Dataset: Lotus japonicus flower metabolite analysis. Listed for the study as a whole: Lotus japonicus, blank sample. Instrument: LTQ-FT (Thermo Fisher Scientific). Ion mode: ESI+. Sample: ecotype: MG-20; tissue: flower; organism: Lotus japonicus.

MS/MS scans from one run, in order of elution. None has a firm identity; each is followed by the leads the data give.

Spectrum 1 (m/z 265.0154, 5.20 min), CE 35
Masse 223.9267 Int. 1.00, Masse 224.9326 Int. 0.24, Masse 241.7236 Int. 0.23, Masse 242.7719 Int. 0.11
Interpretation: Reads as inorganic or metal-containing ion. (p = 0.65)

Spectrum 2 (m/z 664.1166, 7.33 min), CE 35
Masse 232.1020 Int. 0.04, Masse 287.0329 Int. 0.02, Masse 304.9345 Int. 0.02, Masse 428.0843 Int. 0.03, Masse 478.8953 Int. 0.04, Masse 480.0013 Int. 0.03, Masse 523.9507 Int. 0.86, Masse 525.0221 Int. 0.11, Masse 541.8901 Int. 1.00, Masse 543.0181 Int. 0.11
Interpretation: Reads as inorganic or metal-containing ion. (p = 0.65)

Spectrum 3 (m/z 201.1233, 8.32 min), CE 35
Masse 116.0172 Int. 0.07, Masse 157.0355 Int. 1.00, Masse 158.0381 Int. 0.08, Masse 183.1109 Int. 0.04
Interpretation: The ion is C9H17N2O3+. This scan alone may not settle the call. Much of the strong signal is not assigned to this ion. The spectrum may be mixed.

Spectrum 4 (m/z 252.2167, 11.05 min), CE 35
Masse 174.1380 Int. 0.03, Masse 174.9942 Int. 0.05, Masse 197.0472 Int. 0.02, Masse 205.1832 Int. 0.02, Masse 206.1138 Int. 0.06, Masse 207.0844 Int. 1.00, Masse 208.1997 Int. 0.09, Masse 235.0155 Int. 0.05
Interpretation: Reads as siloxane background ion. This scan alone may not settle the call. (p = 0.93)

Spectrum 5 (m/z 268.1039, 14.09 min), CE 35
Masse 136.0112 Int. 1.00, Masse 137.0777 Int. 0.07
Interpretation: The ion is C10H14N5O4+. This scan alone may not settle the call. Much of the strong signal is not assigned to this ion.

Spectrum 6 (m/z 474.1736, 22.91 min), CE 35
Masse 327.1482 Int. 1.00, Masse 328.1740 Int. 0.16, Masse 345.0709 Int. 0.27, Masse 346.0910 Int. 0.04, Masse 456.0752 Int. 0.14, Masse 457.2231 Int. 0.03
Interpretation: [M+H]+ of C20H23N7O7; best candidate, uncertain: Folinic acid, Nc1nc(=O)c2c([nH]1)NCC(CNc1ccc(C(=O)NC(CCC(=O)O)C(=O)O)cc1)N2C=O. This scan alone may not settle the call. (p = 0.57).
Chance of each structure for C20H23N7O7 [M+H]+: Folinic acid, Nc1nc(=O)c2c([nH]1)NCC(CNc1ccc(C(=O)NC(CCC(=O)O)C(=O)O)cc1)N2C=O (0.57); 10-Formyltetrahydrofolate, Nc1nc2c(c(=O)[nH]1)NC(CN(C=O)c1ccc(C(=O)NC(CCC(=O)O)C(=O)O)cc1)CN2 (0.04); none of these (0.39)
Fragment ions: 327.1482 = C17H19N4O3+

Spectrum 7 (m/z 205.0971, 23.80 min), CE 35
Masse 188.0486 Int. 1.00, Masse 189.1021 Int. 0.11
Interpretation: Ion formula probably C11H13N2O2+. This scan alone may not settle the call. Much of the strong signal is not assigned to this ion.

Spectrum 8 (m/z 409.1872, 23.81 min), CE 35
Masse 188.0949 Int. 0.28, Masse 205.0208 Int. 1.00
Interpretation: Ion formula probably C22H25N4O4+. Another ion of the same compound would help confirm this. Much of the strong signal is not assigned to this ion.

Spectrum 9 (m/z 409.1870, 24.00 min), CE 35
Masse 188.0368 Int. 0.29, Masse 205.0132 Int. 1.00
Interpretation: [2M+H]+ of C11H12N2O2; a weak lead is Tryptophan, NC(Cc1c[nH]c2ccccc12)C(=O)O or something close to it. Another ion of the same compound would help confirm this. (p = 0.55)

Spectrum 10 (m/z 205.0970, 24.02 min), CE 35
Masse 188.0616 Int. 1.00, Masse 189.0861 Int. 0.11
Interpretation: Ion formula probably C11H13N2O2+. This scan alone may not settle the call. Much of the strong signal is not assigned to this ion.

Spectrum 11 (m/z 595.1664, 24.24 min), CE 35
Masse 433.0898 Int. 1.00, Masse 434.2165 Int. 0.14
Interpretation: Ion formula probably C27H31O15+. This scan alone may not settle the call. (p = 0.74).
Fragment ions: 433.0898 = C24H17O8+

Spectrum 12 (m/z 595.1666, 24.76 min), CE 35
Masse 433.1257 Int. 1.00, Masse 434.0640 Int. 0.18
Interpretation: Ion formula probably C27H31O15+. This scan alone may not settle the call. (p = 0.74).
Fragment ions: 433.1257 = C25H21O7+

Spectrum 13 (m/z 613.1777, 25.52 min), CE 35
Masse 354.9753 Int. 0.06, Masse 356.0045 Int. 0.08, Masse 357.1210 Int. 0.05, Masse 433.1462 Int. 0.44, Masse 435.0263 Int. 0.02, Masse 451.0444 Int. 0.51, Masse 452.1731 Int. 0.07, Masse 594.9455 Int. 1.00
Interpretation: Ion formula probably C27H33O16+. Another ion of the same compound would help confirm this. Much of the strong signal is not assigned to this ion.

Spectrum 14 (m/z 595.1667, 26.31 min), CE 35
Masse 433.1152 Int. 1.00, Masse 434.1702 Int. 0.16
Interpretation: Ion formula probably C27H31O15+. This scan alone may not settle the call. (p = 0.89).
Fragment ions: 433.1152 = C21H21O10+

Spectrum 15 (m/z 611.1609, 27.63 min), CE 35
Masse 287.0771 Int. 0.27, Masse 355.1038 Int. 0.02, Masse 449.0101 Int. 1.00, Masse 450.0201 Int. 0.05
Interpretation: Ion formula probably C27H31O16+. This scan alone may not settle the call. Much of the strong signal is not assigned to this ion.

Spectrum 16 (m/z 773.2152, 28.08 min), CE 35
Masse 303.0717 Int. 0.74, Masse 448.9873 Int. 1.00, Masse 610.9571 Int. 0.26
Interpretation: Ion formula probably C33H41O21+. This scan alone may not settle the call. (p = 0.70).
Fragment ions: 448.9873 = C14H9O17+; 303.0717 = C12H15O9+

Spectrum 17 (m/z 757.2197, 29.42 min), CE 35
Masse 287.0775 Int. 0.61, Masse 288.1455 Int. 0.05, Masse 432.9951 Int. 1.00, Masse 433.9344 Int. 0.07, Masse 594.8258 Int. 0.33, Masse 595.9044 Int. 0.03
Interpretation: Ion formula probably C33H41O20+. This scan alone may not settle the call. Much of the strong signal is not assigned to this ion.

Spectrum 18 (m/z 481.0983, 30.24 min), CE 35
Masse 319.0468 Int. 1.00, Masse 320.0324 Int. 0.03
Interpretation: Ion formula probably C21H21O13+. (p = 0.53).
Chance of each structure for C21H20O13 [M+H]+: Gossypin, O=c1c(O)c(-c2ccc(O)c(O)c2)oc2c(OC3OC(CO)C(O)C(O)C3O)c(O)cc(O)c12 (0.30); none of these (0.70)
Fragment ions: 319.0468 = C15H11O8+

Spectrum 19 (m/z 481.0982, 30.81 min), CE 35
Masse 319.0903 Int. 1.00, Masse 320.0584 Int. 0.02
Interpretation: Ion formula probably C21H21O13+. This scan alone may not settle the call.

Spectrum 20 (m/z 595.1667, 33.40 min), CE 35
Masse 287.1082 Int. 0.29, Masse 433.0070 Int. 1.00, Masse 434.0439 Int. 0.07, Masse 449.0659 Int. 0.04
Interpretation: Ion formula probably C27H31O15+. This scan alone may not settle the call. Much of the strong signal is not assigned to this ion.

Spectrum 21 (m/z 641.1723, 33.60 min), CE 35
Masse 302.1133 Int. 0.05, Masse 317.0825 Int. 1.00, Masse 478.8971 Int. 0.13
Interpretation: Ion formula probably C28H33O17+. This scan alone may not settle the call. (p = 0.69).
Fragment ions: 317.0825 = C20H13O4+

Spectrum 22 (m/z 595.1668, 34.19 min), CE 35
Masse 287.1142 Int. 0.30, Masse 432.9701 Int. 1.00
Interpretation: Ion formula probably C27H31O15+. This scan alone may not settle the call. Much of the strong signal is not assigned to this ion.

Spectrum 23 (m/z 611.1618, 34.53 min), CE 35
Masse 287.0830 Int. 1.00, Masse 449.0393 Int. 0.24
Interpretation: The ion is C27H31O16+. This scan alone may not settle the call. (p = 0.92).
Chance of each structure for C27H30O16 [M+H]+: Cyanidin-3,5-di-O-glucoside, [O-]c1cc(-c2[o+]c3cc(O)cc(OC4OC(CO)C(O)C(O)C4O)c3cc2OC2OC(CO)C(O)C(O)C2O)ccc1O (0.30); Cyanidin-3-O-sophoroside, [O-]c1cc(-c2[o+]c3cc(O)cc(O)c3cc2OC2OC(CO)C(O)C(O)C2OC2OC(CO)C(O)C(O)C2O)ccc1O (0.04); Luteolin-7,3'-di-O-glucoside, O=c1cc(-c2ccc(O)c(OC3OC(CO)C(O)C(O)C3O)c2)oc2cc(OC3OC(CO)C(O)C(O)C3O)cc(O)c12 (0.03); none of these (0.63)
Fragment ions: 449.0393 = C19H13O13+

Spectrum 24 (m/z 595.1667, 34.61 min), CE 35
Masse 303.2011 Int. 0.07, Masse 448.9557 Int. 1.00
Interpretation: Ion formula probably C27H31O15+. Much of the strong signal is not assigned to this ion.

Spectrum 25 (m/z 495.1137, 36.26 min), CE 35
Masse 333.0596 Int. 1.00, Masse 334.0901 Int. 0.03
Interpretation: Ion C22H23O13+, likely [M+H]+ of C22H22O13; structure open. Class: Flavonoids. This scan alone may not settle the call. (p = 0.89).
Fragment ions: 333.0596 = C16H13O8+
